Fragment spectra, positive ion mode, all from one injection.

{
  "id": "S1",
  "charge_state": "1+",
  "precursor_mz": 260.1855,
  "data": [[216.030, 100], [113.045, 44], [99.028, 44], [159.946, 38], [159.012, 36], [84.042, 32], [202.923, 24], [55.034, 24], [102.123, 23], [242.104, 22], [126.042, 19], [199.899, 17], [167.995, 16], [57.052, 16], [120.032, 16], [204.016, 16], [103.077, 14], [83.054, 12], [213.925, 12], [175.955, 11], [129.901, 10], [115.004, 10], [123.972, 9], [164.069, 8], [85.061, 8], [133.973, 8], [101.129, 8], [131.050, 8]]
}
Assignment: Tentative composition C13H26NO4+. Much of the strong signal is not assigned to this ion. Eluted at 358 s.

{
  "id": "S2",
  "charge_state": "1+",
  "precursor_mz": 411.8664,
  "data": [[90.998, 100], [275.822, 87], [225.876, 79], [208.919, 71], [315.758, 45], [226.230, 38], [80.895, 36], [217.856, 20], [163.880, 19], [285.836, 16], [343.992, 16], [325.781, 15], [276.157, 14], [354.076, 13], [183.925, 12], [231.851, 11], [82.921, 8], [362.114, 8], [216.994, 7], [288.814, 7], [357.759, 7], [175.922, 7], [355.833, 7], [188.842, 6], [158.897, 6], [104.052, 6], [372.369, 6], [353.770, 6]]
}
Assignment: Reads as inorganic or metal-containing ion. Eluted at 359 s.

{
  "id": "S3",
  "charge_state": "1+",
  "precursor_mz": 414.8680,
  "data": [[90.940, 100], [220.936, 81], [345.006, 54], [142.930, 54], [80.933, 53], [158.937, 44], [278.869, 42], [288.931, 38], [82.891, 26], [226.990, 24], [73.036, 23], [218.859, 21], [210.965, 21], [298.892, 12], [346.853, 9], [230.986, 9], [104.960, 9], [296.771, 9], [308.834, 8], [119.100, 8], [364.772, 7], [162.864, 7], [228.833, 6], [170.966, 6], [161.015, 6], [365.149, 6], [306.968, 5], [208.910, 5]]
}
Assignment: Reads as inorganic or metal-containing ion. Eluted at 359 s.

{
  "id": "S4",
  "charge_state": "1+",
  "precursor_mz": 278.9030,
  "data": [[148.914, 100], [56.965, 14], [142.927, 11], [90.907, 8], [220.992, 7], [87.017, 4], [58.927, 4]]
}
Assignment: Reads as inorganic or metal-containing ion. Eluted at 359 s.

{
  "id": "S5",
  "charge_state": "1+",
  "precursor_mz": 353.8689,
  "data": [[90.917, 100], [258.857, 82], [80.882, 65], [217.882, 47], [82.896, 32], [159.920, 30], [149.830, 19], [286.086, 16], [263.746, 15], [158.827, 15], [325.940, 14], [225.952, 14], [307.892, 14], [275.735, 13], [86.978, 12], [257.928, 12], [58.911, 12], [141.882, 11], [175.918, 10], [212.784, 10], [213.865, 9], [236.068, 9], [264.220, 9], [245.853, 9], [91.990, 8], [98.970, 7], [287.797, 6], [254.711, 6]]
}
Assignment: Reads as inorganic or metal-containing ion. Eluted at 360 s.

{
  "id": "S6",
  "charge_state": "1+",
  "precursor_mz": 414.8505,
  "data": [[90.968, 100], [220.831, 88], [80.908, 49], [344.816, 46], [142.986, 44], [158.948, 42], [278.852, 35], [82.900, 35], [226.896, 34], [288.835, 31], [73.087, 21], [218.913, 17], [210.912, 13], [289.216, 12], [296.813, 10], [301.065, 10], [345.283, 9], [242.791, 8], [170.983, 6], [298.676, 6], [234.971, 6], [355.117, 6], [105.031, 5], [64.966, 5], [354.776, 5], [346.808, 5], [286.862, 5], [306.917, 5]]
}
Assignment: Reads as inorganic or metal-containing ion. Eluted at 360 s.

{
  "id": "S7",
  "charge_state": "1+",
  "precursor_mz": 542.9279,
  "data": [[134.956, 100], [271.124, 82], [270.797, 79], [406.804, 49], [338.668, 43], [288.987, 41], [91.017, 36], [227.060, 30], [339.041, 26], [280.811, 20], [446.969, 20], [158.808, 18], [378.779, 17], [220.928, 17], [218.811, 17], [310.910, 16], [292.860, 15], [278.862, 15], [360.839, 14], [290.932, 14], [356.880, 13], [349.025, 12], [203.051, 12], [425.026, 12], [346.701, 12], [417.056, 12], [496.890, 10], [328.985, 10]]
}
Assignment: Reads as inorganic or metal-containing ion. Eluted at 361 s.

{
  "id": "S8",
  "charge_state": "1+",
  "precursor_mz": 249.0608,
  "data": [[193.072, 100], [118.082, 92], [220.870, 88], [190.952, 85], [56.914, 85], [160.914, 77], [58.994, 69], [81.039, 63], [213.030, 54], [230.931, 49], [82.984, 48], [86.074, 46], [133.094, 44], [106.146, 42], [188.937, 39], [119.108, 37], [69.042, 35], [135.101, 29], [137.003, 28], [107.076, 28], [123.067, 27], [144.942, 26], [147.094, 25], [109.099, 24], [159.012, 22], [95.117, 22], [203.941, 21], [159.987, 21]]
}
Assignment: No annotation. Eluted at 361 s.

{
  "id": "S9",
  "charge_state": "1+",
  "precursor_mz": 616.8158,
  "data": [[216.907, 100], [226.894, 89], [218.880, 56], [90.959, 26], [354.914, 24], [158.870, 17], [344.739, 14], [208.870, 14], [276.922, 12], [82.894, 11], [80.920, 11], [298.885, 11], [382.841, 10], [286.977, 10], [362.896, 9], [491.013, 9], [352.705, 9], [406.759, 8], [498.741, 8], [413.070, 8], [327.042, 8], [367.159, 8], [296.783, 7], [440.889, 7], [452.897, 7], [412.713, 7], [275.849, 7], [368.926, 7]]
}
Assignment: Reads as inorganic or metal-containing ion. Eluted at 361 s.

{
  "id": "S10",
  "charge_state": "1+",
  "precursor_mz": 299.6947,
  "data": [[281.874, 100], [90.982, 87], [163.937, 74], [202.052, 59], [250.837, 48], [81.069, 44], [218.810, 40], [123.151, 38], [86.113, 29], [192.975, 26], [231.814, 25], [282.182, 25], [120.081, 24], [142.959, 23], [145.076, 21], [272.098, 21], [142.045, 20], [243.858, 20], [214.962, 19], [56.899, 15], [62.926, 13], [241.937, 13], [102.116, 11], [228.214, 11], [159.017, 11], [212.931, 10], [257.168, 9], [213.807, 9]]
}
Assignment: No confident match or formula. Eluted at 362 s.

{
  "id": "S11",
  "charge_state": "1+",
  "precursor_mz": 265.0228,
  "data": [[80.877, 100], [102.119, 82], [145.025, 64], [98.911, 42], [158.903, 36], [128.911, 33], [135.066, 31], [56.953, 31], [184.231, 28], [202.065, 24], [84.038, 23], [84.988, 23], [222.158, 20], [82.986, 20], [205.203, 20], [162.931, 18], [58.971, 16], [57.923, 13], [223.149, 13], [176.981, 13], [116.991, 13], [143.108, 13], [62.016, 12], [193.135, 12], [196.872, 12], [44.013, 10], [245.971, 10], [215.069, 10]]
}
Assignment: Not annotated. Eluted at 362 s.

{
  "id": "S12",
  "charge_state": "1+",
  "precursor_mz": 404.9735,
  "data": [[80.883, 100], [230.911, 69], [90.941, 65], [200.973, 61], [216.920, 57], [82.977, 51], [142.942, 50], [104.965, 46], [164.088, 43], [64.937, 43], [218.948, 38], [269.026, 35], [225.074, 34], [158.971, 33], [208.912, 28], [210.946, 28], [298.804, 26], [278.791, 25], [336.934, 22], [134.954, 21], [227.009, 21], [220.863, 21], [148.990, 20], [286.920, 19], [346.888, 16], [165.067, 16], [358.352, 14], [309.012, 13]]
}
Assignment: Reads as inorganic or metal-containing ion. Eluted at 362 s.

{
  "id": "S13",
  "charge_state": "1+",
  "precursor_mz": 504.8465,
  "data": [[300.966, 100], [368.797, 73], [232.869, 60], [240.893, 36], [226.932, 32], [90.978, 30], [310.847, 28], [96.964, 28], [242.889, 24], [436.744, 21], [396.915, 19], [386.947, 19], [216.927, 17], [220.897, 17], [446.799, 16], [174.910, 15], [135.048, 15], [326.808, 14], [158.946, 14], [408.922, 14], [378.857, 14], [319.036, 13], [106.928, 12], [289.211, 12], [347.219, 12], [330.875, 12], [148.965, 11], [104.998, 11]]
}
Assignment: Reads as inorganic or metal-containing ion. Eluted at 362 s.

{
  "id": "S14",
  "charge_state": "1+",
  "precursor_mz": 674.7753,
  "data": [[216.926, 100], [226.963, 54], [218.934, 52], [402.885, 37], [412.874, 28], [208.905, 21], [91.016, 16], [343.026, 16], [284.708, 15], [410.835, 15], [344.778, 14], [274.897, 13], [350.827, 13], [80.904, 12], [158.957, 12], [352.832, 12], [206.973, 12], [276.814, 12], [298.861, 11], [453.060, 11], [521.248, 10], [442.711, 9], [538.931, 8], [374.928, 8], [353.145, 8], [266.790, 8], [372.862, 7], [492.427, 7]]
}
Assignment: Reads as inorganic or metal-containing ion. Eluted at 363 s.

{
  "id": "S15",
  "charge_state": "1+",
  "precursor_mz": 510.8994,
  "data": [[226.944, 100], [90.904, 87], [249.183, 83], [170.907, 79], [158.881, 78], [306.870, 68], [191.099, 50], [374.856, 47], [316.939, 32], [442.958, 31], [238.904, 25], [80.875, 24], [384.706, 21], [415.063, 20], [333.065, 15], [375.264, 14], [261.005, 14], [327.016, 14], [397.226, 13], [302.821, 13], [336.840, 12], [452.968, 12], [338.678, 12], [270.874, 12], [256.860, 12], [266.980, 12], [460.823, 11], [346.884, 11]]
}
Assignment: Reads as inorganic or metal-containing ion. Eluted at 364 s.

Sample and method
Species: Homo sapiens
Instrument: Orbitrap Eclipse
Method: MS/MS in quadrupole linear ion trap
Material: plasma (NIST SRM 1950 reference material)
Title: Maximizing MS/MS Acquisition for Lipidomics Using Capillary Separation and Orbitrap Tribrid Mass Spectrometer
